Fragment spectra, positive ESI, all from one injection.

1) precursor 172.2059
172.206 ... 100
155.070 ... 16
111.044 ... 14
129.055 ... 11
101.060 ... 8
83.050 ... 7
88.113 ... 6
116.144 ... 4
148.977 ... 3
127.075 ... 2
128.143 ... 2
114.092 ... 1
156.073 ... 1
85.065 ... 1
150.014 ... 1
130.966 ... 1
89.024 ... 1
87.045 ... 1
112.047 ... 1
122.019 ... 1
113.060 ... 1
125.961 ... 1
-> Losses from the precursor: C4H8 to 116.144. Tentative composition C11H26N+. The call may need more than this one scan. RT = 3.1 min

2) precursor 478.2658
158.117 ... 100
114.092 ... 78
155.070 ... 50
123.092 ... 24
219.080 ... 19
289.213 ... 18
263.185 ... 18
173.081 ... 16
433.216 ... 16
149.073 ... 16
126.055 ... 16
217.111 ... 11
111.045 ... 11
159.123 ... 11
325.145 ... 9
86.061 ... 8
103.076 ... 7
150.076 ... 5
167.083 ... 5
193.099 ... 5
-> Tentative composition C22H40NO10+. This ion alone may not settle the call. RT = 3.1 min

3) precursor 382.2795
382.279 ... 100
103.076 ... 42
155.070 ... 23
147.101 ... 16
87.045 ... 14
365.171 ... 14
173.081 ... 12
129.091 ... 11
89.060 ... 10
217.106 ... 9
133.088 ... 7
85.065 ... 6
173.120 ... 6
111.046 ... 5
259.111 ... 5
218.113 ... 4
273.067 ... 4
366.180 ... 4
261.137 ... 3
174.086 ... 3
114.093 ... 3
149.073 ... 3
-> By mass alone: 114.093 C6H12NO+, 111.046 C6H7O2+, 89.060 C4H9O2+, 87.045 C4H7O2+. Possible markers: 89.060 (polyethylene glycol unit). Formula candidates: C18H40NO7+, score 0.52. RT = 3.1 min

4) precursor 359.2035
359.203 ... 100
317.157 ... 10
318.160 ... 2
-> Losses from the precursor: C3H6 to 317.157. Likely formula C16H32O7 ([M+Na]+, ion C16H32NaO7+). This scan alone may not settle the call. RT = 3.1 min.
Candidates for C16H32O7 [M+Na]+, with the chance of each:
- C=CCOCCOCCOCCOCCOCCOCCOC: 0.20
- none of these: 0.80

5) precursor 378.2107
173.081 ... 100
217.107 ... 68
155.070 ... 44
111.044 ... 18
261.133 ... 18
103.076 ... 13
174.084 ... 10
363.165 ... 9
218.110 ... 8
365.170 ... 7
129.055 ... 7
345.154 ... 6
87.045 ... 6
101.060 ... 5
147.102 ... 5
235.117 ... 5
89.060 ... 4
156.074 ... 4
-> Tentative composition C17H32NO8+. RT = 3.1 min

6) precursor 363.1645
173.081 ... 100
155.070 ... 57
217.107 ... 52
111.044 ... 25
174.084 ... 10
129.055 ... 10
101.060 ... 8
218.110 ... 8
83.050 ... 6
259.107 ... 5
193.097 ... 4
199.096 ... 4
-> Losses from the precursor: C6H10O4 to 217.107. Tentatively O=C(O)CCCCC(=O)OCCOCCOC(=O)CCCCC(=O)O (C16H26O9, [M+H]+). Likely class: Carboxylic acids and derivatives. RT = 3.2 min.
Candidates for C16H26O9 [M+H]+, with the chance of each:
- O=C(O)CCCCC(=O)OCCOCCOC(=O)CCCCC(=O)O: 0.57
- none of these: 0.43

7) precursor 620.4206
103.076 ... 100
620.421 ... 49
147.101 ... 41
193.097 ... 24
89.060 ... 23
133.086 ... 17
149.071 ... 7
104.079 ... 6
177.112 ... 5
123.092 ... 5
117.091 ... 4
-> Likely formula C28H58O13 ([M+NH4]+, ion C28H62NO13+). Likely class: Organooxygen compounds. RT = 3.2 min.
Candidates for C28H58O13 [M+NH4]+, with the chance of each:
- COCCOCCOCCOCCOCCOCCOCCOCCOCCOCCOCCOCCOC(C)C: 0.30
- CCCOCCOCCOCCOCCOCCOCCOCCOCCOCCOCCOCCOCCOC: 0.13
- CCOCCOCCOCCOCCOCCOCCOCCOCCOCCOCCOCCOCCOCC: 0.05
- none of these: 0.52

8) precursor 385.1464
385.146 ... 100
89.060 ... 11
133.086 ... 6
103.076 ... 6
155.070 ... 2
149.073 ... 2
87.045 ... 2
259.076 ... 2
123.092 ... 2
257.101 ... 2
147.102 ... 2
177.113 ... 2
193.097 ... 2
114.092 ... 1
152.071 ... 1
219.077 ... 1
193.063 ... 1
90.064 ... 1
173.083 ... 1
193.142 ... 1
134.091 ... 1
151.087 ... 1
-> Likely formula C16H26O9 ([M+Na]+, ion C16H26NaO9+). This ion alone may not settle the call. RT = 3.2 min

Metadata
Sample origin: Homo sapiens
MS platform: Q Exactive
Preparation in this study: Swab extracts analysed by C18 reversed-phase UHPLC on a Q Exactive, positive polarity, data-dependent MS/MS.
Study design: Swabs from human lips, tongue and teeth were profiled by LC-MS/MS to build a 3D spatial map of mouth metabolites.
Material: mouth swab
Method: C18 RP-UHPLC, Q Exactive, positive mode
Dataset: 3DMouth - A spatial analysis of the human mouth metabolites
